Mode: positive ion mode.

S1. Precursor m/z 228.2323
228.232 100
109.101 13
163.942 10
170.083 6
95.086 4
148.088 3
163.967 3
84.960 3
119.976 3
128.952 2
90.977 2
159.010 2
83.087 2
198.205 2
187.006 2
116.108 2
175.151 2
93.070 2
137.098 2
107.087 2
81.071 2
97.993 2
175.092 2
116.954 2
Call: Tentative composition C14H30NO+. This scan alone may not settle the call. RT = 4.5 min

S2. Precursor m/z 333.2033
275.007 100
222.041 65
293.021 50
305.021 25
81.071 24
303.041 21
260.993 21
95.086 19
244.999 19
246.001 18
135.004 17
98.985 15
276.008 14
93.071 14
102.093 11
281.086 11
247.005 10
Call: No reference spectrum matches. Formula: undetermined. By mass alone: 95.086 C7H11+, 93.071 C7H9+, 81.071 C6H9+. RT = 4.5 min

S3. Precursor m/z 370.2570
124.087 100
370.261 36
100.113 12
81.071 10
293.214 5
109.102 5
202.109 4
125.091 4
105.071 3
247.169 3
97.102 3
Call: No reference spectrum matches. Formula: undetermined. By mass alone: 100.113 C6H14N+, 81.071 C6H9+. RT = 4.5 min

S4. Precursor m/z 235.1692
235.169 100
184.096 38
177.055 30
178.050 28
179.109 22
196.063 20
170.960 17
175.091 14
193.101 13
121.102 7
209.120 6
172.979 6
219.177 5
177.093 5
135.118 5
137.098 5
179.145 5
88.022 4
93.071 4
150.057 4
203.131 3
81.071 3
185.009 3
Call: Ion formula C15H23O2+; adduct and structure open. This scan alone may not settle the call. Some main peaks are unassigned, so the spectrum may be mixed. RT = 4.5 min

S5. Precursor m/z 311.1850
209.117 100 C12H17O3+
237.112 72 C13H17O4+ (C4H10O lost)
210.121 14
255.122 14 C13H19O5+ (C4H8 lost)
238.115 14
153.055 8 C8H9O3+
293.215 6
293.179 6
81.070 5 C6H9+
181.049 5 C9H9O4+
248.905 5
275.200 5
93.071 5 C7H9+
111.044 4 C6H7O2+
95.086 4 C7H11+
121.101 4 C9H13+
107.086 4 C8H11+
191.106 4
189.116 4
266.915 4
237.090 3
148.089 3
181.125 3
209.090 3
Call: Likely formula C17H26O5 ([M+H]+, ion C17H27O5+). Estimated probability 0.87. RT = 4.6 min

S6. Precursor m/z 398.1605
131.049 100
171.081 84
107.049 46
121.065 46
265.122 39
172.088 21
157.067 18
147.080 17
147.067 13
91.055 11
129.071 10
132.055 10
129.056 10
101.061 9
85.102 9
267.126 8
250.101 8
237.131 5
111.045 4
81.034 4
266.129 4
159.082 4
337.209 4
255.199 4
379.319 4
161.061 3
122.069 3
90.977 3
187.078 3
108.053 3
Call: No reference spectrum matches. Formula: undetermined. By mass alone: 101.061 C5H9O2+, 91.055 C7H7+, 85.102 C6H13+. RT = 4.6 min

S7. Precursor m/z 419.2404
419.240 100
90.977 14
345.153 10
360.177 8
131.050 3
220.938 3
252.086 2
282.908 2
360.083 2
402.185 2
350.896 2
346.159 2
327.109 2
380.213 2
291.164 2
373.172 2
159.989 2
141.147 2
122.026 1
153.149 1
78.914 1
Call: Tentative composition C22H36NaO6+. This ion alone may not settle the call. RT = 4.6 min

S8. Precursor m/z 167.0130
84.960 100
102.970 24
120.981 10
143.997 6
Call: Likely inorganic or metal-containing ion. Estimated probability 0.80. RT = 4.6 min

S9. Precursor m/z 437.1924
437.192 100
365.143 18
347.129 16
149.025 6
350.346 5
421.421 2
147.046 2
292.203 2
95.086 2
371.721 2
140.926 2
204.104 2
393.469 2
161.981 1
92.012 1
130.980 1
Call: Tentative composition C24H30NaO6+. This scan alone may not settle the call. RT = 4.7 min

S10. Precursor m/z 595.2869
335.258 100 C21H35O3+
336.261 26
95.086 22 C7H11+
81.070 18 C6H9+
93.070 12 C7H9+
109.101 10 C8H13+
121.101 8 C9H13+
79.054 7 C6H7+
107.086 7 C8H11+
135.117 5 C10H15+
335.219 4
98.985 4
105.071 4
131.087 4
83.086 4
123.118 3
119.087 3
149.134 3
91.055 3
335.200 3
Call: Likely the lipid LPI 18:3 (C27H47O12P, [M+H]+). Estimated probability 0.73. RT = 4.7 min

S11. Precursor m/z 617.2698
283.019 100 C6H13NaO9P+
335.257 21
81.071 10 C6H9+
95.086 9 C7H11+
284.027 7
336.266 6
203.055 4
316.289 3
121.102 3
265.012 3
Call: A weak lead: LPI 18:3, C27H47O12P, [M+Na]+. Estimated probability 0.64. RT = 4.7 min

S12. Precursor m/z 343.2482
293.211 100 C18H29O3+ (CH6O2 lost)
99.080 58 C6H11O+
151.112 51 C10H15O+
195.138 35 C12H19O2+
155.107 27 C9H15O2+
294.214 25
95.086 21 C7H11+
275.200 21 C18H27O2+ (CH8O3 lost)
109.101 16 C8H13+
177.127 15 C12H17O+
81.070 14 C6H9+
137.096 14 C9H13O+
173.117 13 C9H17O3+
93.070 13 C7H9+
125.096 12 C8H13O+
149.133 11 C11H17+
119.086 11 C9H11+
107.086 9 C8H11+
167.143 9 C11H19O+
97.101 8 C7H13+
159.117 8 C12H15+
95.049 8 C6H7O+
133.101 8 C10H13+
189.112 8 C9H17O4+
83.049 7 C5H7O+
99.044 7 C5H7O2+
91.054 6 C7H7+
196.141 6
152.115 6
79.054 6 C6H7+
135.117 6 C10H15+
276.204 5
83.086 5 C6H11+
247.206 5 C17H27O+ (C2H8O4 lost)
85.065 5 C5H9O+
325.237 5 C19H33O4+ (H2O lost)
Call: A weak lead: FA 18:2;O3 methyl ester, C19H34O5, [M+H]+. Estimated probability 0.51. RT = 4.7 min

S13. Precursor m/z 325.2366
275.200 100 C18H27O2+ (CH6O2 lost)
293.211 66 C18H29O3+ (CH4O lost)
98.984 62
109.101 58 C8H13+
99.080 58 C6H11O+
151.112 43 C10H15O+
95.086 39 C7H11+
137.096 38 C9H13O+
177.128 35 C12H17O+
173.118 33 C9H17O3+
325.237 33 precursor
81.070 32 C6H9+
211.133 31 C12H19O3+
307.226 31 C19H31O3+ (H2O lost)
209.154 28 C13H21O2+
93.070 26 C7H9+
276.204 26
119.086 24 C9H11+
149.133 24 C11H17+
125.096 23 C8H13O+
159.117 23 C12H15+
135.117 20 C10H15+
83.086 19 C6H11+
97.101 19 C7H13+
155.107 19 C9H15O2+
107.086 19 C8H11+
95.049 17 C6H7O+
294.215 16
133.103 15
174.992 14
97.065 14 C6H9O+
131.085 13 C10H11+
91.054 13 C7H7+
79.055 12 C6H7+
105.071 12 C8H9+
247.205 12 C17H27O+ (C2H6O3 lost)
Call: A weak lead: FA 18:3;O2 methyl ester, C19H32O4, [M+H]+. Estimated probability 0.51. RT = 4.7 min

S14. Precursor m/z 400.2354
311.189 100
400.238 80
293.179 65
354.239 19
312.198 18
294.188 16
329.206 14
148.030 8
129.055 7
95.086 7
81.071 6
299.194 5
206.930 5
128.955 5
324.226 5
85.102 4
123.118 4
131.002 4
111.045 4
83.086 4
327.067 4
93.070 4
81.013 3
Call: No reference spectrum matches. Formula: undetermined. By mass alone: 129.055 C6H9O3+, 95.086 C7H11+, 81.071 C6H9+. RT = 4.7 min

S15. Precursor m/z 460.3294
424.306 100 C24H42NO5+ (2 H2O lost)
442.317 49 C24H44NO6+ (H2O lost)
425.309 33
406.296 27 C24H40NO4+ (3 H2O lost)
394.296 27 C23H40NO4+ (CH6O3 lost)
280.263 26 C18H34NO+
391.145 20
443.320 19
460.326 18 precursor
119.086 18 C9H11+
262.253 15 C18H32N+
407.300 12
95.085 10 C7H11+
304.268 10
274.258 9
282.283 9
81.071 8 C6H9+
292.268 8
395.306 7
94.066 6
162.078 6
226.111 6
107.087 6 C8H11+
121.103 6
93.071 5 C7H9+
426.315 5
109.102 5 C8H13+
97.029 3
281.271 3
144.067 3
80.050 3
263.260 3
Call: Tentative composition C24H46NO7+. This scan alone may not settle the call. Estimated probability 0.76. RT = 4.7 min

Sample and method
Species: Zea mays with Bacillus subtilis
Acquired on: Q-Exactive
Preparation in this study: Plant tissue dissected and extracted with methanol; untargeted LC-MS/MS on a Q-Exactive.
Extract: methanol
Treatment: Bacillus subtilis inoculation
Material: corn plant tissue
Study: Corn-Bacillus Interaction V
